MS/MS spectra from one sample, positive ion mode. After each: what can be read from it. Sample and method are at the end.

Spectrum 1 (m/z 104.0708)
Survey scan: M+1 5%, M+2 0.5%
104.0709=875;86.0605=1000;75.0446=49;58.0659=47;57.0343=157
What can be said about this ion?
[M+H]+ of C4H9NO2; a weak lead is 3-aminoisobutanoic acid, CC(CN)C(=O)O or something close to it. It comes off at 2.9 min. Collision energy 35.
Possible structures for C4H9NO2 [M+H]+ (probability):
  3-aminoisobutanoic acid, CC(CN)C(=O)O 40%
  not listed 60%
Peak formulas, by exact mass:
  57.0343 C3H5O+
  58.0659 C3H8N+
  75.0446 C3H7O2+
  86.0605 C4H8NO+
  104.0709 C4H10NO2+ (precursor)

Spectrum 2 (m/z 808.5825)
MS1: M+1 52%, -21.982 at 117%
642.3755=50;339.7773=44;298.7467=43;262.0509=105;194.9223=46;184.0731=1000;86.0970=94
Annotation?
Likely formula C46H82NO8P ([M+H]+, ion C46H83NO8P+). It comes off at 2.9 min. Collision energy 35.
Peak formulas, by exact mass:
  86.0970 C5H12N+
  184.0731 C5H15NO4P+

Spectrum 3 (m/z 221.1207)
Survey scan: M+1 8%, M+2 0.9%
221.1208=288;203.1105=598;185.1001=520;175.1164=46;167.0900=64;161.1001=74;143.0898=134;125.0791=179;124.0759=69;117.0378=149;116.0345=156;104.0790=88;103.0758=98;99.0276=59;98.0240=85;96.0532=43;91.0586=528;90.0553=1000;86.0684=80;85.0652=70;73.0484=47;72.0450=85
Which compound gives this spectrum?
The ion is C9H18NO5+. The selected precursor is its M+1 isotope peak. It comes off at 3.1 min. Collision energy 35.

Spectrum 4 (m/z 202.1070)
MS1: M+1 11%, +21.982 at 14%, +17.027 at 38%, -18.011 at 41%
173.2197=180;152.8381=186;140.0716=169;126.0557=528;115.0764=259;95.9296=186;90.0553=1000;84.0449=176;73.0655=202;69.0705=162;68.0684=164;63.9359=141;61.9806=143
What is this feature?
Likely formula C9H15NO4 ([M+H]+, ion C9H16NO4+). Class: Carboxylic acids and derivatives. This scan alone may not settle the call. It comes off at 3.1 min. Collision energy 35.
Possible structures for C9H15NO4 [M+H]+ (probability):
  2-(2-oxohexanoylamino)propanoic acid, CCCCC(=O)C(=O)NC(C)C(=O)O 9%
  3-hydroxy-2-(3-methylbut-2-enoylamino)butanoic acid, CC(C)=CC(=O)NC(C(=O)O)C(C)O 4%
  3-hydroxy-2-(pent-4-enoylamino)butanoic acid, C=CCCC(=O)NC(C(=O)O)C(C)O 4%
  not listed 83%
Peak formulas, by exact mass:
  69.0705 C5H9+
  73.0655 C4H9O+
  84.0449 C4H6NO+
  90.0553 C3H8NO2+
  126.0557 C6H8NO2+

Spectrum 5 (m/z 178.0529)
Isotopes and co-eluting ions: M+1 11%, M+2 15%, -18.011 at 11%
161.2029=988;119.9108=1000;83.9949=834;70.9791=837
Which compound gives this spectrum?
Tentative composition C6H12NO3S+. This scan alone may not settle the call. Some main peaks are unassigned, so the spectrum may be mixed. It comes off at 3.0 min. Collision energy 35.

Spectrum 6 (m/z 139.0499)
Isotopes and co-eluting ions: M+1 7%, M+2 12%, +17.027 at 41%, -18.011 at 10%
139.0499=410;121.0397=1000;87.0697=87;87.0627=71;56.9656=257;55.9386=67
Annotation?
Likely formula C6H6N2O2 ([M+H]+, ion C6H7N2O2+). It comes off at 2.9 min. Collision energy 35.
Possible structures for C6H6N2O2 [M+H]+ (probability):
  Urocanic acid, O=C(O)C=Cc1cnc[nH]1 32%
  2-aminonicotinic acid, Nc1ncccc1C(=O)O 11%
  Nicoxamat, O=C(NO)c1cccnc1 10%
  not listed 47%
Peak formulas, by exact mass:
  121.0397 C6H5N2O+
  139.0499 C6H7N2O2+ (precursor)

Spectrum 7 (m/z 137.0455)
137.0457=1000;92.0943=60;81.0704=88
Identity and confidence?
The ion is C5H5N4O+. This scan alone may not settle the call. It comes off at 3.0 min. Collision energy 35.

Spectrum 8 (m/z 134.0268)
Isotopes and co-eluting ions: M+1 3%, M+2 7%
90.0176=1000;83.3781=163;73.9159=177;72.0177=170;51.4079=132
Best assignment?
Tentative composition C4H8NO2S+. Some main peaks are unassigned, so the spectrum may be mixed. It comes off at 3.3 min. Collision energy 35.

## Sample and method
Species: Mus musculus
MS platform: Thermo Q Exactive Orbitrap
This injection: health: normal pregnancy (euglycemic); material: fetal brain; time: embryonic day 15; genotype: wild type dam; treatment: 13C-glucose infusion of dam for 3 hours; chromatography: HILIC; SeQuant ZIC-HILIC (150 x 2.1mm,5um)
Title: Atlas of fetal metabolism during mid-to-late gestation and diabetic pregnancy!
